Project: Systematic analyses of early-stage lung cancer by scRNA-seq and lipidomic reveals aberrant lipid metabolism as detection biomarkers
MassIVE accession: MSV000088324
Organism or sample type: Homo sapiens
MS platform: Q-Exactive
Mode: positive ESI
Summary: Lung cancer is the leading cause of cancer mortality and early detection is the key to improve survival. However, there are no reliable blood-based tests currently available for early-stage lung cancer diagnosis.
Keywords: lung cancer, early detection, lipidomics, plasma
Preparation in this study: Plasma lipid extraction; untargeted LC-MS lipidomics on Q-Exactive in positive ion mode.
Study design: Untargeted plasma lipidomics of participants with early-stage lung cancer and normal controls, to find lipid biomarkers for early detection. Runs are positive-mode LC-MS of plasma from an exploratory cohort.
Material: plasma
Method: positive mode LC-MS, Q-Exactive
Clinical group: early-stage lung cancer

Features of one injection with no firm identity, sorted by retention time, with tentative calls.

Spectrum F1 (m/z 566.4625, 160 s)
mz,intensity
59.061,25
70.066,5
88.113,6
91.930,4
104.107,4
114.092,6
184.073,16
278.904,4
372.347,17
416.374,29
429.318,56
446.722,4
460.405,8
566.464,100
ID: Low-mass fragments fit 104.107 C5H14NO+, 88.113 C5H14N+, 70.066 C4H8N+, 59.061 C2H7N2+.

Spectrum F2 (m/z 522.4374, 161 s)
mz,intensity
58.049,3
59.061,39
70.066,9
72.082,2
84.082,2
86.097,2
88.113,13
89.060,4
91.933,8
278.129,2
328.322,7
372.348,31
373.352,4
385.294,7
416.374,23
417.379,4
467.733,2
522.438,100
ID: Low-mass fragments fit 89.060 C4H9O2+, 88.113 C5H14N+, 86.097 C5H12N+, 72.082 C4H10N+, 70.066 C4H8N+, 59.061 C2H7N2+.

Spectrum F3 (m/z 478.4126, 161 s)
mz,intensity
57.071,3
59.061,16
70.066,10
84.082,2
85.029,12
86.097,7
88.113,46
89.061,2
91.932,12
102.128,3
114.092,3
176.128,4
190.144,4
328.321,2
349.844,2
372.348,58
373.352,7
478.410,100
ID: Low-mass fragments fit 102.128 C6H16N+, 88.113 C5H14N+, 86.097 C5H12N+, 85.029 C4H5O2+, 70.066 C4H8N+, 59.061 C2H7N2+, 57.071 C4H9+. Ranked ion formulas (unconfirmed): C26H56NO6+ (73% of fragment height).

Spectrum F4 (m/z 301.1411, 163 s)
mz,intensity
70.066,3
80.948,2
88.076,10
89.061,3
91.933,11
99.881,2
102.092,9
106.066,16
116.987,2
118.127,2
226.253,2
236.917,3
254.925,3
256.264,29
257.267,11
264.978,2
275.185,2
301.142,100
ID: Low-mass fragments fit 106.066 C7H8N+, 89.061 C4H9O2+, 88.076 C4H10NO+, 70.066 C4H8N+.

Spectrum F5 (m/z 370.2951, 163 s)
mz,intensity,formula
57.071,4,
59.061,8,
60.082,10,C3H10N+
80.949,2,
81.071,3,
85.029,100,C4H5O2+
91.931,11,
101.060,3,
109.102,2,
111.045,3,
121.101,2,
175.016,7,
191.180,3,
315.136,9,
370.296,57,C21H40NO4+ (precursor)
ID: C21H40NO4+; most likely C21H40NO4 as [M]+. No structure assigned. Likely class: Fatty Acyls. Estimated probability 0.84.

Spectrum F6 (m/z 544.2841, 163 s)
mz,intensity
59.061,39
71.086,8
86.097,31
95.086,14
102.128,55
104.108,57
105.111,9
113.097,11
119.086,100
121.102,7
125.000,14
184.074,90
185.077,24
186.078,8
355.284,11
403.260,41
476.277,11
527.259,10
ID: Low-mass fragments fit 121.102 C9H13+, 119.086 C9H11+, 104.108 C5H14NO+, 102.128 C6H16N+, 95.086 C7H11+, 86.097 C5H12N+, 71.086 C5H11+, 59.061 C2H7N2+. Ranked ion formulas (unconfirmed): C29H42N3O5S+ (88% of fragment height); C25H42N3O10+ (88% of fragment height).

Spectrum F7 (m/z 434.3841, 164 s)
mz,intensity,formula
57.071,2,C4H9+
59.061,3,
70.066,8,C4H8N+
71.086,2,C5H11+
74.097,2,C4H12N+
86.097,2,C5H12N+
119.086,11,C9H11+
120.089,7,
132.102,6,C6H14NO2+
135.081,3,C9H11O+
136.084,3,
146.118,6,C7H16NO2+
266.284,2,
284.295,2,C18H38NO+
328.321,38,C20H42NO2+
329.324,3,
372.348,20,C22H46NO3+ (C2H6O2 lost)
434.384,100,C24H52NO5+ (precursor)
ID: Best ion formula, uncertain: C24H52NO5+. Estimated probability 0.68.
Candidates for C24H51NO5 [M+H]+, with the chance of each: CCCCCCCCCCCCCCN(CCOCCO)CCOCCOCCO (in silico) (0.22); not listed (0.78)

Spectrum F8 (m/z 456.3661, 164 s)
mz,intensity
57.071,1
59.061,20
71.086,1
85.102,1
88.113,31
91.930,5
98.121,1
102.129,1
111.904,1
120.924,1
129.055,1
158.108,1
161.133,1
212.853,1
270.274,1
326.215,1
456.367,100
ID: Low-mass fragments fit 88.113 C5H14N+, 59.061 C2H7N2+.
